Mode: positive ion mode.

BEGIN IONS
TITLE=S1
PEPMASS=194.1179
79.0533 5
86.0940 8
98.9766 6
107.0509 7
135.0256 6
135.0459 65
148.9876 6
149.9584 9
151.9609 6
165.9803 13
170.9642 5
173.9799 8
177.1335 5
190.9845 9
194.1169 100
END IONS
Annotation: Best ion formula, uncertain: C11H16NO2+. Retention 93 s.

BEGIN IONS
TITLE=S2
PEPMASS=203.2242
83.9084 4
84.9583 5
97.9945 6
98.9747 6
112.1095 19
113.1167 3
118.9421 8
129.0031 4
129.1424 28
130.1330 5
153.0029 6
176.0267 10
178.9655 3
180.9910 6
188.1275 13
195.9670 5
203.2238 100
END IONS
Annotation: Best ion formula, uncertain: C10H27N4+. This scan alone may not settle the call. Retention 77 s.

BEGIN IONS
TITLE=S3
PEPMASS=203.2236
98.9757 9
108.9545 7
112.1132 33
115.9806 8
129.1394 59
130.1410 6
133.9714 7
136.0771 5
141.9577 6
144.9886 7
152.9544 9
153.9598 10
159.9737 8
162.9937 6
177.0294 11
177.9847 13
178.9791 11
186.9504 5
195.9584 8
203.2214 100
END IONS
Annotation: [M+H]+ of C10H26N4; a weak lead is Spermine, NCCCNCCCCNCCCN or something close to it. Retention 78 s.

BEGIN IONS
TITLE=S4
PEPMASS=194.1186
102.9469 6
117.0218 10
118.0868 7 C5H12NO2+ (loss of C6H4)
134.9972 6
135.0451 63 C8H7O2+ (loss of C3H9N)
136.0623 6
164.9857 22
173.9838 16
174.2058 4
186.0053 6
188.9785 9
194.1189 100 precursor
END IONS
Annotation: Best ion formula, uncertain: C11H16NO2+. This scan alone may not settle the call. Retention 91 s.

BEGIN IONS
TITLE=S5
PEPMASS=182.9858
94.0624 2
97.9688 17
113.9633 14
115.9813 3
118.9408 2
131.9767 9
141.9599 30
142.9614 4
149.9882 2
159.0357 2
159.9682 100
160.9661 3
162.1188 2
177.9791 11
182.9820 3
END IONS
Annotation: Reads as inorganic or metal-containing ion. Retention 89 s.

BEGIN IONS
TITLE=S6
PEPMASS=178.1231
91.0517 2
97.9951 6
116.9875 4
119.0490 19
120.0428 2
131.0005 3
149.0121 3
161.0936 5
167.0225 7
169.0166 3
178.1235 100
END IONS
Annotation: Ion C11H16NO+, likely [M+H]+ of C11H15NO; structure open. Retention 95 s.

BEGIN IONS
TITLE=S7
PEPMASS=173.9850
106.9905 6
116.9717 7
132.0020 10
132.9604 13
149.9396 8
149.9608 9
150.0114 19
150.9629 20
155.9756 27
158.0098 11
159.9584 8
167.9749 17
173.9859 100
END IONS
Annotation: Reads as inorganic or metal-containing ion. This scan alone may not settle the call. Retention 85 s.

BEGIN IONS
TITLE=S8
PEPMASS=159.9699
84.9606 8
90.9470 7
97.9645 27
113.9653 43 C3NO2S+ (loss of CH2O2)
114.9721 21
116.9831 20
128.9570 8
131.9750 24 C3H2NO3S+ (loss of CO)
132.0087 11
136.9531 8
136.9899 6
141.0923 14
141.9594 61 C4NO3S+ (loss of H2O)
146.9585 6
147.0042 6
153.9530 5
159.9698 100 precursor
END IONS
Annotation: Best ion formula, uncertain: C4H2NO4S+. Retention 75 s.

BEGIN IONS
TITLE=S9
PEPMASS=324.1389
80.0498 22 C5H6N+
85.0375 19
100.0398 26 C4H6NO2+
102.0544 26 C4H8NO2+
110.0591 19 C6H8NO+
114.0350 42
114.0547 78 C5H8NO2+
115.0569 14
125.0757 30
126.0550 20 C6H8NO2+
132.0703 14
133.0500 20
143.0821 27 C6H11N2O2+
144.0690 33
160.0420 100 C6H10NO2S+
161.0455 26
161.0922 73 C6H13N2O3+
163.1060 92 C6H15N2O3+
171.0545 15 C10H7N2O+
172.0843 18
175.1003 15
189.7706 14
191.0826 18
211.1114 21
265.2519 15
295.1521 23
299.1107 18
324.1435 18
END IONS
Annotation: Best ion formula, uncertain: C15H22N3O3S+. This scan alone may not settle the call. Retention 116 s.
Structure candidates for C15H21N3O3S [M+H]+, most likely first: 0.24 CC1(C)SC(CNC(=O)C(N)c2ccccc2)NC1C(=O)O; 0.76 something else

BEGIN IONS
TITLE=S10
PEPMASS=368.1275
114.0374 26 C5H8NS+
115.0486 14 C4H7N2O2+
126.0577 20
128.0531 20 C6H10NS+
145.0968 19 C6H13N2O2+
151.0813 10
160.0436 60 C6H10NO2S+
161.0931 18 C6H13N2O3+
164.0647 10
174.0579 32 C7H12NO2S+
175.0824 30
189.0700 42
216.0769 27 C11H10N3O2+
219.1158 10
228.1263 21
262.0860 15 C9H16N3O4S+
279.1190 17
293.1386 11
307.1086 40 C15H19N2O3S+ (loss of CH3NO2)
309.1032 19
310.1464 11
316.1517 10
324.1354 100 C15H22N3O3S+ (loss of CO2)
325.1427 21
326.1002 13
339.2148 13
365.8877 10
368.1251 25 precursor
END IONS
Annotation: Ion C16H22N3O5S+, likely [M+H]+ of C16H21N3O5S; structure open. This scan alone may not settle the call. Retention 110 s.
Structure candidates for C16H21N3O5S [M+H]+, most likely first: 0.46 CC1(C)SC(C(NC(=O)C(N)c2ccccc2)C(=O)O)NC1C(=O)O; 0.54 something else

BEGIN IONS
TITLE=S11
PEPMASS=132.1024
84.9604 8
86.0959 100 C5H12N+ (loss of CH2O2)
87.0989 20
132.1009 43 precursor
END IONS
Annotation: [M+H]+ of C6H13NO2; a weak lead is Leucine, CC(C)CC(N)C(=O)O or something close to it. Retention 89 s.
Structure candidates for C6H13NO2 [M+H]+, most likely first: 0.61 Leucine, CC(C)CC(N)C(=O)O; 0.07 Isoleucine, CCC(C)C(N)C(=O)O; 0.32 something else

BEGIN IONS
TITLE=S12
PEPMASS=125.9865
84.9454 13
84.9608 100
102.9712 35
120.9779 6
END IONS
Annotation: Probably not a sample metabolite as such: iron adduct ion, FeC3H6N2+. This scan alone may not settle the call. Retention 87 s.

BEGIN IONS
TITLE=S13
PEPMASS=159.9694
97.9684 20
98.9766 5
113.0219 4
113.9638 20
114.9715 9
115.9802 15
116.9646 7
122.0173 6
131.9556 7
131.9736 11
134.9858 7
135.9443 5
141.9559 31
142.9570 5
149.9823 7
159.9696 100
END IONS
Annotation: Reads as inorganic or metal-containing ion. Retention 73 s.

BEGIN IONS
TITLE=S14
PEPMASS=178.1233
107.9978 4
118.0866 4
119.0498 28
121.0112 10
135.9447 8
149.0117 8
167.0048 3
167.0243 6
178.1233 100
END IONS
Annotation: Ion formula C11H16NO+; adduct and structure open. This scan alone may not settle the call. Retention 94 s.

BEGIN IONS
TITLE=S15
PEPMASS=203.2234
84.0801 11 C5H10N+
95.9358 7
97.9726 10
99.0234 7
112.1120 45
116.9554 6
129.1379 79 C7H17N2+ (loss of C3H10N2)
130.1416 16
132.9700 6
155.9616 7
158.0117 6
167.9939 6
180.9986 5
184.9671 11
203.2230 100 precursor
END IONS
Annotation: [M+H]+ of C10H26N4; probably Spermine, NCCCNCCCCNCCCN or a near isomer. Retention 79 s.
Structure candidates for C10H26N4 [M+H]+, most likely first: 0.44 Spermine, NCCCNCCCCNCCCN; 0.56 something else

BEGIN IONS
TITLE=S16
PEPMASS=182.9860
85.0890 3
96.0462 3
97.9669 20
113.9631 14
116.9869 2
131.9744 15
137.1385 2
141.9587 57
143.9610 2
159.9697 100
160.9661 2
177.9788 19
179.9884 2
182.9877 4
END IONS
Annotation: Reads as inorganic or metal-containing ion. Retention 88 s.

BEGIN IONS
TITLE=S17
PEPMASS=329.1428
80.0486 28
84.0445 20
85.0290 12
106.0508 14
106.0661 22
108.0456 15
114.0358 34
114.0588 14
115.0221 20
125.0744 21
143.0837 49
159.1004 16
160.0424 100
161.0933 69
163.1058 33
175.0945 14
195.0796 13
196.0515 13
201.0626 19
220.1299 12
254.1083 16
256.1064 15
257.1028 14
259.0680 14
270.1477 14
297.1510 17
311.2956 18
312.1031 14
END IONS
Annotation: Mass differences fit C2H5NO2 to 254.1083. Fragments with one fitting formula: 85.0290 C4H5O2+. Retention 118 s.

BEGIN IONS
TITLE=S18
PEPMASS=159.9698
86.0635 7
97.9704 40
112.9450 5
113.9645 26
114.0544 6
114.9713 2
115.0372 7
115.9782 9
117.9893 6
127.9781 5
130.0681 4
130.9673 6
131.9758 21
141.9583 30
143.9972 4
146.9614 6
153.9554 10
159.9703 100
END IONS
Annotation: Reads as inorganic or metal-containing ion. Retention 74 s.

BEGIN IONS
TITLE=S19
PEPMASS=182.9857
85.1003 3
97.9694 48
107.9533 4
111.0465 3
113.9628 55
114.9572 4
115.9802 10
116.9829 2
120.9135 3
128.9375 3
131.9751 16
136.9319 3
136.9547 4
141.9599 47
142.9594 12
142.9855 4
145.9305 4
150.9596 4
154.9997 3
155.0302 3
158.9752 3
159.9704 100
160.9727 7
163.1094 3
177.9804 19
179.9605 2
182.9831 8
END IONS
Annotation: Reads as inorganic or metal-containing ion. Retention 91 s.

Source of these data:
MS platform: maXis
Run type: blank
Data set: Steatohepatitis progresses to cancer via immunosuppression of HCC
Keywords: HCC, NAFLD, NASH
MassIVE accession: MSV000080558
